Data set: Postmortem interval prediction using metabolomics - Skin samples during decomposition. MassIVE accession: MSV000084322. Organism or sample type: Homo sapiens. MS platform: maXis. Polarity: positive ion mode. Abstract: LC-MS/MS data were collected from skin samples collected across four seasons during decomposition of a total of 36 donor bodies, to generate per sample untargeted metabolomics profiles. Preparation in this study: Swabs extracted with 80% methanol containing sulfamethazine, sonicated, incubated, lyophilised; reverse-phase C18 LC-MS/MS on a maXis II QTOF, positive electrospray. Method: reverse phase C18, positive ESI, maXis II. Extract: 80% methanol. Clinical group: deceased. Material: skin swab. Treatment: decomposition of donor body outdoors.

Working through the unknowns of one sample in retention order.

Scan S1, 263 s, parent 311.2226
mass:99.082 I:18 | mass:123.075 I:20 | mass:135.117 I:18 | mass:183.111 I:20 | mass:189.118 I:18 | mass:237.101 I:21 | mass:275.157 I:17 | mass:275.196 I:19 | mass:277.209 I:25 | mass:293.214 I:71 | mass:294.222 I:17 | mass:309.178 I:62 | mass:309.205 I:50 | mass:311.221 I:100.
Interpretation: Ion formula C18H31O4+; adduct and structure open. This scan alone may not settle the call. Some main peaks are unassigned, so the spectrum may be mixed.

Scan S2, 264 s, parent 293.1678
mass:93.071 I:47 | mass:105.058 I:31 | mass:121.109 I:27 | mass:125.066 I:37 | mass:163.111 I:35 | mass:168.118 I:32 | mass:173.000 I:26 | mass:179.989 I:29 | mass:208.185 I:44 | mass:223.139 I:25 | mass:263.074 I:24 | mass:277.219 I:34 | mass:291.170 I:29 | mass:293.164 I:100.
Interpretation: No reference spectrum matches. No confident formula. By mass alone: 93.071 C7H9+.

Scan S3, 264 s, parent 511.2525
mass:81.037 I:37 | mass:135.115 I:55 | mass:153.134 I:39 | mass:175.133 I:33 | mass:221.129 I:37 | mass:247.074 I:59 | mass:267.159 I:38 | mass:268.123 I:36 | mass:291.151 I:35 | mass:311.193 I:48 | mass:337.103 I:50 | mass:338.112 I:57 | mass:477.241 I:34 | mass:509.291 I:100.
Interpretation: Best ion formula, uncertain: C22H35N6O8+. The call may need more than this one scan. Confidence 0.55.
Chance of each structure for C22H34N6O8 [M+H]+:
0.32 CC(NC(=O)C1CCCN1C(=O)CNC(=O)C1CC(O)CN1C(=O)C1CCCN1C(=O)CN)C(=O)O
0.68 something else
Peak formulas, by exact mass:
175.133 = C9H19O3+
221.129 = C12H17N2O2+
268.123 = C7H18N5O6+
291.151 = C19H19N2O+
311.193 = C11H27N4O6+
338.112 = C13H16N5O6+

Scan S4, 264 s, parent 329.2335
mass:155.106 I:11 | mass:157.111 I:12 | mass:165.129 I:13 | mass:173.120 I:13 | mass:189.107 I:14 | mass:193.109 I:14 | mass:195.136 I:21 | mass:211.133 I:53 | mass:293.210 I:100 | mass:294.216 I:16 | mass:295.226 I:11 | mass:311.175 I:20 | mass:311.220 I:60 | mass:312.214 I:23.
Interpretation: Best ion formula, uncertain: C18H33O5+. This scan alone may not settle the call. Confidence 0.79.
Peak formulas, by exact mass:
155.106 = C9H15O2+
165.129 = C11H17O+
195.136 = C12H19O2+
211.133 = C12H19O3+
293.210 = C18H29O3+ (loss of 2 H2O)
311.220 = C18H31O4+ (loss of H2O)

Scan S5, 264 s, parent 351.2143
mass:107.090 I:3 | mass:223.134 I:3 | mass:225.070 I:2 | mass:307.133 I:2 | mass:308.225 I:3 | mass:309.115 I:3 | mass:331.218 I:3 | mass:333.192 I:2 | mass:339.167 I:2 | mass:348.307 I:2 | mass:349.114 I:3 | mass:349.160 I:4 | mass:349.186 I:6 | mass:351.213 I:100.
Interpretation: Best ion formula, uncertain: C20H31O5+. This scan alone may not settle the call.

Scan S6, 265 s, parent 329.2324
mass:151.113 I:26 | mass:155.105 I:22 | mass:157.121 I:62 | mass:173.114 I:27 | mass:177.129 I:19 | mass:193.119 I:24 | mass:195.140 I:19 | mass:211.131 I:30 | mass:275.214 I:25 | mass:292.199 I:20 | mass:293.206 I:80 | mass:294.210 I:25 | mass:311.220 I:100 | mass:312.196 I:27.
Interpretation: Best ion formula, uncertain: C18H33O5+. Some main peaks are unassigned, so the spectrum may be mixed.

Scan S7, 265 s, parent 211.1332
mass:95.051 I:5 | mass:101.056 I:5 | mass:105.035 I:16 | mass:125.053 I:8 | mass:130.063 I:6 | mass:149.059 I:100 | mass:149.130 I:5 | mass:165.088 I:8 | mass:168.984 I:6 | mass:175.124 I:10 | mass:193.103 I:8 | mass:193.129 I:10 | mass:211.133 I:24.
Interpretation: Ion formula C12H19O3+; adduct and structure open. This scan alone may not settle the call. Confidence 0.92.
Peak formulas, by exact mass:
149.059 = C9H9O2+ (loss of C3H10O)
211.133 = C12H19O3+ precursor

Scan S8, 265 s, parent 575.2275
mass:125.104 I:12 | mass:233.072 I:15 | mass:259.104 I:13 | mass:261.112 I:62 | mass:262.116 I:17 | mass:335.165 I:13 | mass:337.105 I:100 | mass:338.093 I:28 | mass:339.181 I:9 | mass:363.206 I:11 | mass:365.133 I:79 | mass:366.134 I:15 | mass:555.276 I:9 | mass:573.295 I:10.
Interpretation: Best ion formula, uncertain: C31H36NaO9+. This scan alone may not settle the call. Confidence 0.67.
Peak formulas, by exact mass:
259.104 = C8H19O9+
365.133 = C20H22NaO5+

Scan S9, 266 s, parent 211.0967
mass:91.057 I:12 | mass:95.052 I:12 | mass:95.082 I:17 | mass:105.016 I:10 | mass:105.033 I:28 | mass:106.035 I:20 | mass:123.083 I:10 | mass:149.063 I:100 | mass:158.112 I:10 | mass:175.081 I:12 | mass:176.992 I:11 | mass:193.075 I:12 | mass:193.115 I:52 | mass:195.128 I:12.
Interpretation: Ion formula C11H15O4+; adduct and structure open. This scan alone may not settle the call.

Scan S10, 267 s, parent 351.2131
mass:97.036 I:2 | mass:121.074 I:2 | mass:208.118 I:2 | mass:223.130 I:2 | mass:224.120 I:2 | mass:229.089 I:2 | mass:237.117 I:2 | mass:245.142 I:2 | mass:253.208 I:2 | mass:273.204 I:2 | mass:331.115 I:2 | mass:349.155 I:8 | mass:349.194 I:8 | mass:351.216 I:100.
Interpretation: Best ion formula, uncertain: C20H31O5+. This scan alone may not settle the call.

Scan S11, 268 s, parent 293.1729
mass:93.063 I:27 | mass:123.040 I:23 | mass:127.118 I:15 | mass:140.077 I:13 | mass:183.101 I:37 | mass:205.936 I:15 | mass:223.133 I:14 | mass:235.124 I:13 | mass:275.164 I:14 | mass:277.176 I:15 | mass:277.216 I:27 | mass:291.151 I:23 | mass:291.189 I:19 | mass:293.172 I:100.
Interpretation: Best ion formula, uncertain: C17H25O4+. This scan alone may not settle the call. Some main peaks are unassigned, so the spectrum may be mixed.

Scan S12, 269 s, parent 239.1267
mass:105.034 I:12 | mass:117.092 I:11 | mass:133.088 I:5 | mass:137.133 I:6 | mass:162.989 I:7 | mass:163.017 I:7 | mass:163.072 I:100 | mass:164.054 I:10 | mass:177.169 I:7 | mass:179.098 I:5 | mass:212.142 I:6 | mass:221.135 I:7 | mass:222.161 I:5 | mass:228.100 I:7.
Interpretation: Ion formula C13H19O4+; adduct and structure open. This scan alone may not settle the call. Some main peaks are unassigned, so the spectrum may be mixed.

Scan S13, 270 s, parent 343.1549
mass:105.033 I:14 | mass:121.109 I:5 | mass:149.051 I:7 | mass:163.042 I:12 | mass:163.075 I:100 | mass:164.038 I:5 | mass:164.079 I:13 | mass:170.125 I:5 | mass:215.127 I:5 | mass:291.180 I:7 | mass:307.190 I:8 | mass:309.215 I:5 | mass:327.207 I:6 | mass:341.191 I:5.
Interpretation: [M+H]+ of C20H22O5; probably Di(propylene glycol) dibenzoate, CC(COCC(C)OC(=O)c1ccccc1)OC(=O)c1ccccc1 or a near isomer. Confidence 0.74.
Chance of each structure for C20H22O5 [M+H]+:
0.43 Di(propylene glycol) dibenzoate, CC(COCC(C)OC(=O)c1ccccc1)OC(=O)c1ccccc1
0.57 something else
Peak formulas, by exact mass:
105.033 = C7H5O+
163.075 = C10H11O2+

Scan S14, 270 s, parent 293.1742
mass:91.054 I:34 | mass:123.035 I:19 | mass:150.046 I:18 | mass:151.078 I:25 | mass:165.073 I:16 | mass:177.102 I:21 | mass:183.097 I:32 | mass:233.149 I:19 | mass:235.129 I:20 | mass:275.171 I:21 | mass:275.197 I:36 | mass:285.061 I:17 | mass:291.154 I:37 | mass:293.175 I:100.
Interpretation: Best ion formula, uncertain: C17H25O4+. This scan alone may not settle the call. Some main peaks are unassigned, so the spectrum may be mixed.

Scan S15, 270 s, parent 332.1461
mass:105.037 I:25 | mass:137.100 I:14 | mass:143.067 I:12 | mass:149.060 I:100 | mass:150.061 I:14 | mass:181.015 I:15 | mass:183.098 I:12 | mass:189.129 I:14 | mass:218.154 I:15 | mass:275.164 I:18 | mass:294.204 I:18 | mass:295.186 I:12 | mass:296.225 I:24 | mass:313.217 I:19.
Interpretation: Best ion formula, uncertain: C18H22NO5+. This scan alone may not settle the call.
